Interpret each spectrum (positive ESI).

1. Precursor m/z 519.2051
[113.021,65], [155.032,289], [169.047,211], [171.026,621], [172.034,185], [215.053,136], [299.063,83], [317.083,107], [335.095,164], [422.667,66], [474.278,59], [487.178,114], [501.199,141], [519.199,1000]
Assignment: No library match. Tentative formulas, best first: C21H36NaO13+ (68% of fragment height). If right, neutral C21H36O13, [M+Na]+. Under C21H36NaO13+: main product ions: 487.178 C20H32NaO12+, 335.095 C11H20NaO10+, 317.083 C11H18NaO9+, 215.053 C7H12NaO6+, 171.026 C5H8NaO5+, 169.047 C6H10NaO4+, 155.032 C5H8NaO4+, 113.021 C3H6NaO3+. Mass differences fit CH4O to 487.178. Elutes at 3.7 min.

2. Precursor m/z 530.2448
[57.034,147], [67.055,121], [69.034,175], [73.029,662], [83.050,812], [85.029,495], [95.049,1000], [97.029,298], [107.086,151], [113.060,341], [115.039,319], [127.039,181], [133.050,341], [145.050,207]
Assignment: Likely formula C21H36O14 ([M+NH4]+, ion C21H40NO14+). (p = 0.79). Elutes at 4.0 min.
Peak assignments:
- 145.050: C6H9O4+
- 133.050: C5H9O4+
- 127.039: C6H7O3+
- 115.039: C5H7O3+
- 113.060: C6H9O2+
- 107.086: C8H11+
- 97.029: C5H5O2+
- 95.049: C6H7O+
- 85.029: C4H5O2+
- 83.050: C5H7O+
- 73.029: C3H5O2+
- 69.034: C4H5O+
- 67.055: C5H7+
- 57.034: C3H5O+
Ranked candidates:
- CC1OC(OC2C(OCCCN)OC(CO)C(O)C2OC2OC(CO)C(O)C(O)C2O)CC(O)C1O as [M+H]+: 0.14
- COC1C(C)C(C)OC(C)C1OC1OC(COC2OC(C(=O)O)C(O)C(O)C2O)C(O)C(O)C1O as [M+NH4]+: 0.03
- none of these: 0.83

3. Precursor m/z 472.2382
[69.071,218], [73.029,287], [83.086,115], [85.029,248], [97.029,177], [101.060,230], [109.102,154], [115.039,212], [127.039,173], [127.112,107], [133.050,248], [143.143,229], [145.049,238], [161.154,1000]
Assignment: Best ion formula, uncertain: C19H38NO12+. (p = 0.62). Elutes at 4.3 min.
Peak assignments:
- 161.154: C9H21O2+
- 145.049: C6H9O4+
- 143.143: C9H19O+
- 133.050: C5H9O4+
- 127.112: C8H15O+
- 127.039: C6H7O3+
- 115.039: C5H7O3+
- 109.102: C8H13+
- 101.060: C5H9O2+
- 97.029: C5H5O2+
- 85.029: C4H5O2+
- 83.086: C6H11+
- 73.029: C3H5O2+
- 69.071: C5H9+

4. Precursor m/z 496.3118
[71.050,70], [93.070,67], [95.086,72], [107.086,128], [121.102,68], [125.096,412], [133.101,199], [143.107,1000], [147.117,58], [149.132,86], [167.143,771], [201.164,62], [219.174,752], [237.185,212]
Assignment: Best ion formula, uncertain: C23H46NO10+. Another ion of the same compound would help confirm this. (p = 0.71). Elutes at 4.3 min.
Peak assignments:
- 237.185: C15H25O2+
- 219.174: C15H23O+
- 201.164: C15H21+
- 167.143: C11H19O+
- 149.132: C11H17+
- 147.117: C11H15+
- 143.107: C8H15O2+
- 133.101: C10H13+
- 125.096: C8H13O+
- 121.102: C9H13+
- 107.086: C8H11+
- 95.086: C7H11+
- 93.070: C7H9+
- 71.050: C4H7O+

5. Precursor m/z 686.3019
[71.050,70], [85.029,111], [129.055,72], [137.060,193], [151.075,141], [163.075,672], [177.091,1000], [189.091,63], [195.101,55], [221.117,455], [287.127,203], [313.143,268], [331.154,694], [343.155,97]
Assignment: [M+NH4]+ of C32H44O15; a weak lead is COc1cc(C2Oc3c(OC)cc(CCCOC4OC(CO)C(O)C(O)C4O)cc3C2COC2OC(C)C(O)C(O)C2O)ccc1O or something close to it. (p = 0.53). Elutes at 4.3 min.
Peak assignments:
- 343.155: C20H23O5+
- 331.154: C19H23O5+
- 313.143: C19H21O4+
- 287.127: C17H19O4+
- 221.117: C13H17O3+
- 195.101: C11H15O3+
- 189.091: C12H13O2+
- 177.091: C11H13O2+
- 163.075: C10H11O2+
- 151.075: C9H11O2+
- 137.060: C8H9O2+
- 129.055: C6H9O3+
- 85.029: C4H5O2+
- 71.050: C4H7O+
Ranked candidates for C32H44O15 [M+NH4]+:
- COc1cc(C2Oc3c(OC)cc(CCCO)cc3C2COC2OC(COC3OC(C)C(O)C(O)C3O)C(O)C(O)C2O)ccc1O: 0.18
- COc1cc(C2Oc3c(OC)cc(CCCOC4OC(CO)C(O)C(O)C4O)cc3C2COC2OC(C)C(O)C(O)C2O)ccc1O: 0.14
- COc1cc(C2Oc3c(OC)cc(CCCO)cc3C2COC2OC(CO)C(O)C(O)C2O)ccc1OC1OC(C)C(O)C(O)C1O (in silico): 0.06
- none of these: 0.62

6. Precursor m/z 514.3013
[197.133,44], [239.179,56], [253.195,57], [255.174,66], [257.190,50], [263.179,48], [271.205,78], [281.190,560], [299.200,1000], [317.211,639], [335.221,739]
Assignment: Likely formula C26H40O9 ([M+NH4]+, ion C26H44NO9+). (p = 0.95). Elutes at 4.5 min.
Peak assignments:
- 335.221: C20H31O4+
- 317.211: C20H29O3+
- 281.190: C20H25O+
- 271.205: C19H27O+
- 263.179: C20H23+
- 257.190: C18H25O+
- 255.174: C18H23O+
- 253.195: C19H25+
- 239.179: C18H23+
- 197.133: C15H17+

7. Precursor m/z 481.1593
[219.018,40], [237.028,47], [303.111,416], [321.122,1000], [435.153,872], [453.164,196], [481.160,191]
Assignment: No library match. Tentative formulas, best first: C17H29N4O10S+ (88% of fragment height); C23H26N2NaO8+ (85% of fragment height). Mass differences fit CO to 453.164, CH2O2 to 435.153. Elutes at 4.6 min.

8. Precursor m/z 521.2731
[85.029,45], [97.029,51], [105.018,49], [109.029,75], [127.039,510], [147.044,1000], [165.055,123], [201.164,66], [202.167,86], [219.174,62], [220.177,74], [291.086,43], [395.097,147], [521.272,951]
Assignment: Best ion formula, uncertain: C26H42NaO9+. Another ion of the same compound would help confirm this. (p = 0.63). Elutes at 5.1 min.
Peak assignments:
- 521.272: C26H42NaO9+ precursor
- 219.174: C15H23O+
- 201.164: C15H21+
- 165.055: C9H9O3+
- 147.044: C9H7O2+
- 127.039: C6H7O3+
- 109.029: C6H5O2+
- 105.018: C3H5O4+
- 97.029: C5H5O2+
- 85.029: C4H5O2+

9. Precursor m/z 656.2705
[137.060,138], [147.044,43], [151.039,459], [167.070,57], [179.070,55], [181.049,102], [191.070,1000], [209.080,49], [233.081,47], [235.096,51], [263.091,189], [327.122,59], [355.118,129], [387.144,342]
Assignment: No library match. Tentative formulas, best first: C34H42NO12+ (95% of fragment height). Elutes at 5.2 min.

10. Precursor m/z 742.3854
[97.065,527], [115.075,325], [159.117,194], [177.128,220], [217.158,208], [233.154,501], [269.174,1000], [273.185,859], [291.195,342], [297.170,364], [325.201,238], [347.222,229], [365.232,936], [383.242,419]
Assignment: Likely formula C33H56O17 ([M+NH4]+, ion C33H60NO17+). This scan alone may not settle the call. (p = 0.87). Elutes at 5.2 min.
Peak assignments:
- 383.242: C21H35O6+
- 365.232: C21H33O5+
- 347.222: C21H31O4+
- 325.201: C18H29O5+
- 297.170: C16H25O5+
- 291.195: C18H27O3+
- 273.185: C18H25O2+
- 269.174: C15H25O4+
- 233.154: C15H21O2+
- 217.158: C15H21O+
- 177.128: C12H17O+
- 159.117: C12H15+
- 115.075: C6H11O2+
- 97.065: C6H9O+

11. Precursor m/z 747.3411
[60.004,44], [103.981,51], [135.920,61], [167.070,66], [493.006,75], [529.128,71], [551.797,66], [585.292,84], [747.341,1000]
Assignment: Best ion formula, uncertain: C35H55O17+. This scan alone may not settle the call. Elutes at 5.2 min.

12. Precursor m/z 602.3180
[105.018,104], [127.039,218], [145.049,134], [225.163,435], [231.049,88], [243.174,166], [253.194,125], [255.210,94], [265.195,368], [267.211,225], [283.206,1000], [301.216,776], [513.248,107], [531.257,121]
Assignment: Likely formula C29H44O12 ([M+NH4]+, ion C29H48NO12+). (p = 0.81). Elutes at 5.2 min.
Peak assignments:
- 531.257: C29H39O9+ loss of H9NO3
- 513.248: C29H37O8+ loss of H11NO4
- 301.216: C20H29O2+
- 283.206: C20H27O+
- 267.211: C20H27+
- 265.195: C20H25+
- 255.210: C19H27+
- 253.194: C19H25+
- 243.174: C17H23O+
- 225.163: C17H21+
- 145.049: C6H9O4+
- 127.039: C6H7O3+
- 105.018: C3H5O4+

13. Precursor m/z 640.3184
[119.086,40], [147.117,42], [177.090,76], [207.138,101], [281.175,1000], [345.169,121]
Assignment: Best ion formula, uncertain: C28H50NO15+. This scan alone may not settle the call. (p = 0.75). Elutes at 5.4 min.
Peak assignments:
- 345.169: C20H25O5+
- 281.175: C16H25O4+
- 207.138: C13H19O2+
- 177.090: C11H13O2+
- 147.117: C11H15+
- 119.086: C9H11+

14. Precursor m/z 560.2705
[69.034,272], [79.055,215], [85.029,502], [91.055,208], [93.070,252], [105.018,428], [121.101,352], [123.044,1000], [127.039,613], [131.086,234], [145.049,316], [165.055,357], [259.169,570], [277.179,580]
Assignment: Best ion formula, uncertain: C26H42NO12+. (p = 0.89). Elutes at 5.4 min.
Peak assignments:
- 277.179: C17H25O3+
- 259.169: C17H23O2+
- 165.055: C9H9O3+
- 145.049: C6H9O4+
- 131.086: C10H11+
- 127.039: C6H7O3+
- 123.044: C7H7O2+
- 121.101: C9H13+
- 105.018: C3H5O4+
- 93.070: C7H9+
- 91.055: C7H7+
- 85.029: C4H5O2+
- 79.055: C6H7+
- 69.034: C4H5O+

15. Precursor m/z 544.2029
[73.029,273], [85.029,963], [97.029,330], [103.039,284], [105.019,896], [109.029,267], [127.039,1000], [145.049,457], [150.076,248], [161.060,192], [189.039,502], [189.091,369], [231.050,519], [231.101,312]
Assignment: Best ion formula, uncertain: C24H34NO13+. (p = 0.84). Elutes at 5.5 min.
Peak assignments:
- 231.101: C14H15O3+
- 231.050: C9H11O7+
- 189.091: C12H13O2+
- 189.039: C7H9O6+
- 161.060: C10H9O2+
- 150.076: C5H12NO4+
- 145.049: C6H9O4+
- 127.039: C6H7O3+
- 109.029: C6H5O2+
- 105.019: C3H5O4+
- 103.039: C4H7O3+
- 97.029: C5H5O2+
- 85.029: C4H5O2+
- 73.029: C3H5O2+

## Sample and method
Sample origin: Helianthus tuberosus
Mass spectrometer: Orbitrap Fusion
Study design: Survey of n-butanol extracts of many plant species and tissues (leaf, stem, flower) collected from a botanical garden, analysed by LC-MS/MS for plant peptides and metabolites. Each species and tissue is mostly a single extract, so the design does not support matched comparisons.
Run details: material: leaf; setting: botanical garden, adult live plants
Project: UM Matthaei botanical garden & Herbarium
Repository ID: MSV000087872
